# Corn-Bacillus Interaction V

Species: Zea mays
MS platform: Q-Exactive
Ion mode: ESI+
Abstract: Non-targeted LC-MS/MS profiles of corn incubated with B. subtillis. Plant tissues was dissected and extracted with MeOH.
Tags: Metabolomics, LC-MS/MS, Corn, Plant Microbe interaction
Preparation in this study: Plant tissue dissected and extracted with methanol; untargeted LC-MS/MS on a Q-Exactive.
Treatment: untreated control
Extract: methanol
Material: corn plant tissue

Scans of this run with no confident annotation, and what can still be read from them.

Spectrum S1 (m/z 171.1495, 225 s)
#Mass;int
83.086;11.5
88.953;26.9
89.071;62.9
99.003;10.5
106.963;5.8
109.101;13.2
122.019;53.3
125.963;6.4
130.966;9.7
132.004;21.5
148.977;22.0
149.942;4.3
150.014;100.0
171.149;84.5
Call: Tentative composition C9H19N2O+. The call may need more than this one scan. Much of the strong signal is not assigned to this ion.

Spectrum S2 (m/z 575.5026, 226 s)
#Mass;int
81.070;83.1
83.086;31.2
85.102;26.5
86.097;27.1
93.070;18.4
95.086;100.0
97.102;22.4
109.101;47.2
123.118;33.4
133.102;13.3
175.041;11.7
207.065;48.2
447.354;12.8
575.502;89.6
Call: Small ions: 133.102 C10H13+, 109.101 C8H13+, 97.102 C7H13+, 95.086 C7H11+, 93.070 C7H9+, 86.097 C5H12N+, 85.102 C6H13+, 83.086 C6H11+, 81.070 C6H9+.

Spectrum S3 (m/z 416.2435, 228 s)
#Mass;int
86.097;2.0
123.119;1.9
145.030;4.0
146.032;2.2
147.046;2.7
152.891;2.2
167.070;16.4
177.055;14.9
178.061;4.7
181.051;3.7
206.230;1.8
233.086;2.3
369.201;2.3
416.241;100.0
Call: Tentative composition C24H34NO5+.
Annotated peaks: 416.241: C24H34NO5+ precursor; 181.051: C12H7NO+•; 177.055: C10H9O3+; 167.070: C9H11O3+; 86.097: C5H12N+
Ranked candidates for C24H33NO5 [M+H]+: COc1cc(C=CC(=O)OCC(=O)N(C2CCCCC2)C2CCCCC2)ccc1O: 0.13; something else: 0.87

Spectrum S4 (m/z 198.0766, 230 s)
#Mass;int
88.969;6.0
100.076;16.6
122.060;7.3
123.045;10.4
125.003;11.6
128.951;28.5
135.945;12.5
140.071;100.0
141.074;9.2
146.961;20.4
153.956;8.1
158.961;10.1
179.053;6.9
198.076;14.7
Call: Tentative composition C9H12NO4+. The call may need more than this one scan.
Annotated peaks: 198.076: C9H12NO4+ precursor; 140.071: C7H10NO2+ loss of C2H2O2; 122.060: C7H8NO+ loss of C2H4O3; 100.076: C5H10NO+ loss of C4H2O3
Ranked candidates for C9H11NO4 [M+H]+: 2-hydroxy-N-(2-hydroxy-4-methoxyphenyl)acetamide, COc1ccc(NC(=O)CO)c(O)c1: 0.11; something else: 0.89

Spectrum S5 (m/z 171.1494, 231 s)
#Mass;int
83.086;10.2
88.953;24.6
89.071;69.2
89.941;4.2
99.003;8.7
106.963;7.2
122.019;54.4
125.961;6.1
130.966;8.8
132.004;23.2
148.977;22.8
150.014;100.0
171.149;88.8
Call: Tentative composition C9H19N2O+. The call may need more than this one scan. Much of the strong signal is not assigned to this ion.

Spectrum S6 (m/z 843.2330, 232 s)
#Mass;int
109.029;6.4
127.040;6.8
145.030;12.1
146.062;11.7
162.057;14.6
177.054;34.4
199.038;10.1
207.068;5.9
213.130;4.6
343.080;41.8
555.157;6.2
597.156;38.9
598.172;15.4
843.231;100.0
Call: Tentatively COc1cc(C=CC(=O)OCC2OC(COC(C)=O)(OC3OC(COC(C)=O)C(O)C(O)C3OC(C)=O)C(OC(=O)C=Cc3ccc(O)c(OC)c3)C2O)ccc1O or a related isomer (C38H44O20, [M+Na]+). Class: Carboxylic acids and derivatives.
Annotated peaks: 843.231: C38H44NaO20+ precursor; 199.038: C12H7O3+; 177.054: C10H9O3+; 109.029: C6H5O2+

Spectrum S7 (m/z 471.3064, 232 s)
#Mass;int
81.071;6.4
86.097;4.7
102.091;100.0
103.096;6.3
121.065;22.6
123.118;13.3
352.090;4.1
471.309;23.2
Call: Likely formula C24H42N2O7 ([M+H]+, ion C24H43N2O7+).
Annotated peaks: 471.309: C24H43N2O7+ precursor; 121.065: C8H9O+; 102.091: C5H12NO+; 86.097: C5H12N+; 81.071: C6H9+

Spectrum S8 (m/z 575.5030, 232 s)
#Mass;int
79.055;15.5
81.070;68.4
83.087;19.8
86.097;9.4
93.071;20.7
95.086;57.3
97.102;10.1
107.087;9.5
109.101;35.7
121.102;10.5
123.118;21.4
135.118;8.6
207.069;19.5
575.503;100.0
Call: Small ions: 135.118 C10H15+, 109.101 C8H13+, 107.087 C8H11+, 97.102 C7H13+, 95.086 C7H11+, 93.071 C7H9+, 86.097 C5H12N+, 83.087 C6H11+, 81.070 C6H9+, 79.055 C6H7+.

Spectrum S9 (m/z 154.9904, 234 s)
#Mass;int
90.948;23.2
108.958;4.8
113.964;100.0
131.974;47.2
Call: Reads as inorganic or metal-containing ion.

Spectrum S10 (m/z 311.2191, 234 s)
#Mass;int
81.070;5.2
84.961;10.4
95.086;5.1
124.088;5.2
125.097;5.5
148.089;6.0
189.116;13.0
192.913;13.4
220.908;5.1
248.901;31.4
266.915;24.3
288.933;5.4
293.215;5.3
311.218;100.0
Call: The ion is C16H32NaO4+. Another ion of the same compound would help confirm this.

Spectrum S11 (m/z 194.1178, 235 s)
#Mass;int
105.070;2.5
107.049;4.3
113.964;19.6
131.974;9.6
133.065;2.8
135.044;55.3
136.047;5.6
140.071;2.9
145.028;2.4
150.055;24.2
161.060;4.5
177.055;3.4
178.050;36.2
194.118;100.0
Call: Likely formula C11H15NO2 ([M+H]+, ion C11H16NO2+).
Annotated peaks: 194.118: C11H16NO2+ precursor; 150.055: C8H8NO2+ loss of C3H8; 140.071: C7H10NO2+ loss of C4H6; 135.044: C8H7O2+ loss of C3H9N; 133.065: C9H9O+ loss of C2H7NO; 107.049: C7H7O+ loss of C4H9NO; 105.070: C8H9+ loss of C3H7NO2

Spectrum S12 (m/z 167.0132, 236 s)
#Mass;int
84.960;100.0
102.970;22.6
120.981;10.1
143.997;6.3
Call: Reads as inorganic or metal-containing ion.

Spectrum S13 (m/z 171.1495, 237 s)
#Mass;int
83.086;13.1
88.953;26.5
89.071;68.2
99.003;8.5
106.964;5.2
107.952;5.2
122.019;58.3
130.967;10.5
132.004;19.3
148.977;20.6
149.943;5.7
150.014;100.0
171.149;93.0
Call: Tentative composition C9H19N2O+. The call may need more than this one scan. Much of the strong signal is not assigned to this ion.

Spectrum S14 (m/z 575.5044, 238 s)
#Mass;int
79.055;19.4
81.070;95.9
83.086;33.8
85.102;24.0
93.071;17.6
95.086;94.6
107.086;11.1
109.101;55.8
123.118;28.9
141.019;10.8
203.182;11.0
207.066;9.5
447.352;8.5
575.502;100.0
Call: Likely formula C37H68O5 ([M+H-H2O]+, ion C37H67O4+). Class: Glycerolipids. A better scan would help confirm this.
Annotated peaks: 575.502: C37H67O4+ precursor; 109.101: C8H13+; 107.086: C8H11+; 95.086: C7H11+; 93.071: C7H9+; 85.102: C6H13+; 83.086: C6H11+; 81.070: C6H9+; 79.055: C6H7+

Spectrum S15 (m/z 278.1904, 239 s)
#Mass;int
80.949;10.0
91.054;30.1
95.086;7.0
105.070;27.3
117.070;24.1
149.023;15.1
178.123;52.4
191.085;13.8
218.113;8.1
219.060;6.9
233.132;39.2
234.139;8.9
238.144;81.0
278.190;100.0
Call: The ion is C20H24N+.

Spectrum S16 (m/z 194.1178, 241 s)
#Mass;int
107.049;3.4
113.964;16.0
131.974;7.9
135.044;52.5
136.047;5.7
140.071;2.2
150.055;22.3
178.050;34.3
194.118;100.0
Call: Likely formula C11H15NO2 ([M+H]+, ion C11H16NO2+).
Annotated peaks: 194.118: C11H16NO2+ precursor; 150.055: C8H8NO2+ loss of C3H8; 140.071: C7H10NO2+ loss of C4H6; 135.044: C8H7O2+ loss of C3H9N; 107.049: C7H7O+ loss of C4H9NO

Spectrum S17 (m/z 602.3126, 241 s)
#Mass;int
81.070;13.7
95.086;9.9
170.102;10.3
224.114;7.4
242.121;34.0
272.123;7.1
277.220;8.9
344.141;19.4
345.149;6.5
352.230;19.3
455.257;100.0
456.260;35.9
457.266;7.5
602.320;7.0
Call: Tentative composition C28H48N3O9S+. Another ion of the same compound would help confirm this.
Annotated peaks: 352.230: C20H34NO2S+; 345.149: C15H25N2O5S+; 344.141: C15H24N2O5S+•; 277.220: C15H33O2S+; 242.121: C12H20NO2S+; 224.114: C8H18NO6+; 95.086: C7H11+; 81.070: C6H9+

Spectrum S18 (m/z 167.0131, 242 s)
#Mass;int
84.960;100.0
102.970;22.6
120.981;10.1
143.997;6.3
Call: Reads as inorganic or metal-containing ion.

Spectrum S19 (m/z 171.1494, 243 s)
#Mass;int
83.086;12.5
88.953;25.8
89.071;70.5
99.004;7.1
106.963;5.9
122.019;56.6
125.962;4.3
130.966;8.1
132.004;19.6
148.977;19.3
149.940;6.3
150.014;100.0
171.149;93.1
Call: Tentative composition C9H19N2O+. The call may need more than this one scan. Much of the strong signal is not assigned to this ion.

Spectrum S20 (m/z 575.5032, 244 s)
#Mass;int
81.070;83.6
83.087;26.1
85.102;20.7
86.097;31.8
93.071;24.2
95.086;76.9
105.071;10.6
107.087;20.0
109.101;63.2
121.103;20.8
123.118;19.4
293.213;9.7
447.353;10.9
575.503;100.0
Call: Small ions: 123.118 C9H15+, 109.101 C8H13+, 105.071 C8H9+, 95.086 C7H11+, 93.071 C7H9+, 86.097 C5H12N+, 85.102 C6H13+, 83.087 C6H11+, 81.070 C6H9+.

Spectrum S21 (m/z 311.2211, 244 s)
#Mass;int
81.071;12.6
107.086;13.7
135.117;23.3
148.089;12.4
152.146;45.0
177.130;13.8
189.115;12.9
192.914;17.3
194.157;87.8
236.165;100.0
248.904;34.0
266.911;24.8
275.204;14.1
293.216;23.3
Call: The ion is C18H31O4+. A better scan would help confirm this. Much of the strong signal is not assigned to this ion.

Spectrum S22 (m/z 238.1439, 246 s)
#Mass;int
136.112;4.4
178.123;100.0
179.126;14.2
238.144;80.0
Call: Likely formula C13H19NO3 ([M+H]+, ion C13H20NO3+).
Annotated peaks: 238.144: C13H20NO3+ precursor; 178.123: C11H16NO+ loss of C2H4O2; 136.112: C9H14N+

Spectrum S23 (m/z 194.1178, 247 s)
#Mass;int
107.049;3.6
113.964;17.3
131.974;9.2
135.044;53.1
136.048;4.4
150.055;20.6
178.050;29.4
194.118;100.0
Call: Likely formula C11H15NO2 ([M+H]+, ion C11H16NO2+).
Annotated peaks: 194.118: C11H16NO2+ precursor; 150.055: C8H8NO2+ loss of C3H8; 135.044: C8H7O2+ loss of C3H9N; 107.049: C7H7O+ loss of C4H9NO

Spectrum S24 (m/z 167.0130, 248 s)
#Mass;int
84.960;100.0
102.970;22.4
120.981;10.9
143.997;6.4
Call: Reads as inorganic or metal-containing ion.

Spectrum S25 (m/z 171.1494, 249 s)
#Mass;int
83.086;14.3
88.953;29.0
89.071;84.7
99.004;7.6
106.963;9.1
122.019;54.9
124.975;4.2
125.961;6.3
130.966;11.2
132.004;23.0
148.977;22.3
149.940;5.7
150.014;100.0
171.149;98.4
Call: Tentative composition C9H19N2O+. May be an in-source fragment. Much of the strong signal is not assigned to this ion.

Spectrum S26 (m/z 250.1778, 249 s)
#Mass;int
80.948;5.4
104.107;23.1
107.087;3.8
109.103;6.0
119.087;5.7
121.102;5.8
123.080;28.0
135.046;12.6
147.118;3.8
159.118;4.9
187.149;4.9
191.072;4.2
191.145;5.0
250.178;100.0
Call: Tentatively 13-aminotridec-8-enoic acid, NCCCCC=CCCCCCCC(=O)O or a related isomer (C13H25NO2, [M+Na]+). Another ion of the same compound would help confirm this.
Annotated peaks: 250.178: C13H25NNaO2+ precursor; 123.080: C8H11O+; 121.102: C9H13+; 119.087: C9H11+; 107.087: C8H11+; 104.107: C5H14NO+

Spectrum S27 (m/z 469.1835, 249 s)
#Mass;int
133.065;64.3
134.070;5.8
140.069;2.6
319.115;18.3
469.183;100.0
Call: Tentative composition C24H30NaO8+.
Annotated peaks: 469.183: C24H30NaO8+ precursor; 319.115: C15H20NaO6+; 133.065: C9H9O+

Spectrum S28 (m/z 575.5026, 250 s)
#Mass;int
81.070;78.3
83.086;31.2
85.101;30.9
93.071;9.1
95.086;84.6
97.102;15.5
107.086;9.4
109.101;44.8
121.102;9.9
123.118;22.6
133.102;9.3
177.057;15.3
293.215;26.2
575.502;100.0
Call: Tentative composition C37H67O4+. The call may need more than this one scan.
Annotated peaks: 575.502: C37H67O4+ precursor; 133.102: C10H13+; 121.102: C9H13+; 109.101: C8H13+; 107.086: C8H11+; 97.102: C7H13+; 95.086: C7H11+; 93.071: C7H9+; 85.101: C6H13+; 83.086: C6H11+; 81.070: C6H9+

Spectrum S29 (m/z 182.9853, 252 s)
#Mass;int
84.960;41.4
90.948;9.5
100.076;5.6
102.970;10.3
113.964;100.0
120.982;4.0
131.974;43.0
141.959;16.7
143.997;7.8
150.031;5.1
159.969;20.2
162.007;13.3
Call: Reads as inorganic or metal-containing ion.
